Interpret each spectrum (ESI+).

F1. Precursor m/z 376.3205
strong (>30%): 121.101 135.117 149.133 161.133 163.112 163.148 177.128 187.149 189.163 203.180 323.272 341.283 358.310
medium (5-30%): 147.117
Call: Tentatively CC(CCC(N)=O)C1CCC2C3CCC4CC(O)CCC4(C)C3CCC12C or a related isomer (C24H41NO2, [M+H]+). Class: Steroids and steroid derivatives. Confidence 0.52. Elutes at 5.9 min.
Fragment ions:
358.310 C24H40NO+
341.283 C24H37O+
203.180 C15H23+
189.163 C14H21+
187.149 C14H19+
177.128 C12H17O+
163.148 C12H19+
163.112 C11H15O+
161.133 C12H17+
149.133 C11H17+
147.117 C11H15+
135.117 C10H15+
121.101 C9H13+
Structure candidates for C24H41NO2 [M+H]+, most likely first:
36% CC(CCC(N)=O)C1CCC2C3CCC4CC(O)CCC4(C)C3CCC12C
13% CC(CCC(N)=O)C1CCC2C3C(O)CC4CCCCC4(C)C3CCC12C
51% not listed

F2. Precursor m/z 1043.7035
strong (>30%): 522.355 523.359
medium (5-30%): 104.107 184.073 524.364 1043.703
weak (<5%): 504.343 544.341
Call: Ion formula C52H105N2O14P2+; adduct and structure open. Much of the strong signal is not assigned to this ion. Elutes at 6.0 min.

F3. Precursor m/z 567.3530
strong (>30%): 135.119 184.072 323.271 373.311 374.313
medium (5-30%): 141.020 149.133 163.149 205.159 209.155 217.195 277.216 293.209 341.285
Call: Not annotated. Elutes at 6.1 min.

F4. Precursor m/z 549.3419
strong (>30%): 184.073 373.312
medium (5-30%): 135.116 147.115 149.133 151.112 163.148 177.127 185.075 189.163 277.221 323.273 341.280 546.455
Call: Fragments with one fitting formula: 163.148 C12H19+, 151.112 C10H15O+. Elutes at 6.1 min.

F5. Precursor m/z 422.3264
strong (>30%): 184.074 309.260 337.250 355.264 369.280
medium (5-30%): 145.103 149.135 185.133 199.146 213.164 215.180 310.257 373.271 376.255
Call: Not annotated. Elutes at 6.1 min.

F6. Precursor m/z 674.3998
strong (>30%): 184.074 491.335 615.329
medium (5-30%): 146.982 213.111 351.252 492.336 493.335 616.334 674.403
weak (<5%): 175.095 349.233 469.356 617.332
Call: A weak lead: PC 24:1;O2, C32H62NO10P, [M+Na]+. Confidence 0.64. Elutes at 6.2 min.
Fragment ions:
674.403 C32H62NNaO10P+ (precursor)
491.335 C27H48NaO6+
351.252 C21H35O4+
213.111 C11H17O4+
146.982 C2H5NaO4P+

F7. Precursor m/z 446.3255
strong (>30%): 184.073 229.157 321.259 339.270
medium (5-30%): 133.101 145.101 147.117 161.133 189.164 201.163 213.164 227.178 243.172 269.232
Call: Fragments with one fitting formula: 161.133 C12H17+, 147.117 C11H15+, 145.101 C11H13+, 133.101 C10H13+. Elutes at 6.3 min.

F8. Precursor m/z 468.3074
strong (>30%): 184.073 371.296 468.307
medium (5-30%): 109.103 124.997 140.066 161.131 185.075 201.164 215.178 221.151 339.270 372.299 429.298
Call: No annotation. Elutes at 6.3 min.

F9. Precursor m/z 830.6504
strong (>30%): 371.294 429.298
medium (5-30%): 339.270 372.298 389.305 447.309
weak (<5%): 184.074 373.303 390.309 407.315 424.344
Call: Ion formula probably C50H88NO8+. Confidence 0.65. Elutes at 6.4 min.
Fragment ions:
407.315 C25H43O4+
389.305 C25H41O3+
371.294 C25H39O2+

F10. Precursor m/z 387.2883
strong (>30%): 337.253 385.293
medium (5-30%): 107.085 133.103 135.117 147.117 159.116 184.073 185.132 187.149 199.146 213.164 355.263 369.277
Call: Ion formula C25H39O3+; adduct and structure open. Elutes at 6.5 min.

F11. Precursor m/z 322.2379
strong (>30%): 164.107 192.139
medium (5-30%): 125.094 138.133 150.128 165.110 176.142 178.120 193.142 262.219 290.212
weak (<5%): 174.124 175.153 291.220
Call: Tentative formulas, best first: C19H32NO3+ 0.64. Top candidate: [M+H]+ of C19H31NO3. If C19H32NO3+: assigned ions: 290.212 C18H28NO2+, 192.139 C12H18NO+, 164.107 C10H14NO+, 150.128 C10H16N+. Precursor loses CH4O to 290.212. Elutes at 6.6 min.

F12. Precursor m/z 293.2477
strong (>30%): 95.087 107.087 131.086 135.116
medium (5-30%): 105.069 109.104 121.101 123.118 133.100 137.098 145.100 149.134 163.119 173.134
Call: Fragments with one fitting formula: 121.101 C9H13+. Elutes at 6.7 min.

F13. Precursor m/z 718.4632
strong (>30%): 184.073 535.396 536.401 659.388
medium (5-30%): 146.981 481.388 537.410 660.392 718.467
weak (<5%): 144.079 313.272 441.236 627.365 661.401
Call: Ion formula probably C35H70NNaO10P+. Confidence 0.54. Elutes at 7.0 min.
Fragment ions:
718.467 C35H70NNaO10P+ (precursor)
659.388 C32H61NaO10P+
535.396 C30H56NaO6+
481.388 C29H53O5+
146.981 C2H5NaO4P+

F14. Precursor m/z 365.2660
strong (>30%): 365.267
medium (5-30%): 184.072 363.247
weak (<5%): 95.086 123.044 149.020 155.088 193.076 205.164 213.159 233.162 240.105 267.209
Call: Fragments with one fitting formula: 123.044 C7H7O2+, 95.086 C7H11+. Elutes at 7.1 min.

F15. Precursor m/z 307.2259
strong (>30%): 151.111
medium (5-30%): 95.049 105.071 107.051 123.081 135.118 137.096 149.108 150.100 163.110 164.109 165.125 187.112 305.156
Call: Tentative formulas, best first: C19H31O3+ 0.10. Fragments with one fitting formula: 151.111 C10H15O+, 137.096 C9H13O+, 95.049 C6H7O+. Elutes at 7.3 min.

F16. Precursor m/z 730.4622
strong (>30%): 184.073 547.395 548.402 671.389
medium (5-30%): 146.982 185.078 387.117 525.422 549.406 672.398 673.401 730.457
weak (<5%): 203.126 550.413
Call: A weak lead: PC 28:1;O2, C36H70NO10P, [M+Na]+. Confidence 0.96. Elutes at 7.4 min.
Fragment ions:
730.457 C36H70NNaO10P+ (precursor)
671.389 C33H61NaO10P+
547.395 C31H56NaO6+
146.982 C2H5NaO4P+

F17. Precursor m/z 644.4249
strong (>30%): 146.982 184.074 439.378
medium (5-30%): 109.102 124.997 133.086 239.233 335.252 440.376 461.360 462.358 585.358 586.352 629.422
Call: Ion formula probably C32H64NNaO8P+. Class: Glycerophospholipids. Confidence 0.83. Elutes at 7.5 min.
Fragment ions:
461.360 C27H50NaO4+
439.378 C27H51O4+
146.982 C2H5NaO4P+

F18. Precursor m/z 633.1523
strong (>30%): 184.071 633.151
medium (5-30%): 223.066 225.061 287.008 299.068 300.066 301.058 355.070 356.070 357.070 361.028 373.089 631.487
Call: No confident match or formula. Elutes at 8.1 min.

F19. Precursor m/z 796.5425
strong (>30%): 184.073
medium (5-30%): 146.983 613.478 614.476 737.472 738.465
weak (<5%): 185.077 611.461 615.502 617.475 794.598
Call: Ion formula probably C42H80NNaO9P+. Confidence 0.64. Elutes at 8.1 min.
Fragment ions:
737.472 C39H71NaO9P+
146.983 C4H4O4P+

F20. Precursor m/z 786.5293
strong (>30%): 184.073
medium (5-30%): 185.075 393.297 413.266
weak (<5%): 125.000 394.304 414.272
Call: Ion formula probably C42H77NO10P+. Class: Glycerophospholipids. Confidence 0.79. Elutes at 8.1 min.
Fragment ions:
413.266 C19H42O7P+

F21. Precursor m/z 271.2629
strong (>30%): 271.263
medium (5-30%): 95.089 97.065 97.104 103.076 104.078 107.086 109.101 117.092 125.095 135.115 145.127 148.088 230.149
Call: Ion formula C17H35O2+; adduct and structure open. Elutes at 8.2 min.

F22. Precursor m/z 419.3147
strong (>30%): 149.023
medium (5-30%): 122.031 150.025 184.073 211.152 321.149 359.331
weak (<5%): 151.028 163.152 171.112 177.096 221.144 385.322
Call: C26H43O4+; most likely C26H42O4 as [M+H]+. No structure assigned. Class: Benzene and substituted derivatives. Confidence 0.71. Elutes at 8.4 min.
Fragment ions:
149.023 C8H5O3+

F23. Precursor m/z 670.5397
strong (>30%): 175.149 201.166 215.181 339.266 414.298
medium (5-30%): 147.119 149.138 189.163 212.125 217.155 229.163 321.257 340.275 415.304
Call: Ion formula C42H72NO5+; adduct and structure open. Another ion of the same compound would help confirm this. Elutes at 8.9 min.

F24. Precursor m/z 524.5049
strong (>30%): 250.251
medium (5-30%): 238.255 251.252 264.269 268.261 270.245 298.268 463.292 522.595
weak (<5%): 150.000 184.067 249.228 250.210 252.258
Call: Ion formula probably C33H66NO3+. Another ion of the same compound would help confirm this. Elutes at 9.1 min.

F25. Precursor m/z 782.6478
strong (>30%): 262.253
medium (5-30%): 184.074 250.252 263.255 264.268 280.260 486.257 602.588 603.591
weak (<5%): 95.093 148.005 281.265 504.264 764.637
Call: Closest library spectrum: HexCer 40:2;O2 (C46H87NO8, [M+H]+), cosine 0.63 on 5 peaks; too weak to name it. Elutes at 9.5 min.

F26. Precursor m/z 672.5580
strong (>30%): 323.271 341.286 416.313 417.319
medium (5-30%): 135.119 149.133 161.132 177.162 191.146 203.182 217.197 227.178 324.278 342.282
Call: Fragments with one fitting formula: 149.133 C11H17+. Elutes at 9.7 min.

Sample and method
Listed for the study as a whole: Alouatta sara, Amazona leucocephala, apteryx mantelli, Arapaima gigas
Acquired on: maXis
Extract: methanol (100%)
Material: gall bladder
Method: positive ESI, C18, maXis qTOF
Order: primates
Project: BileAcid - AnimalExtracts 88 positive
Accession: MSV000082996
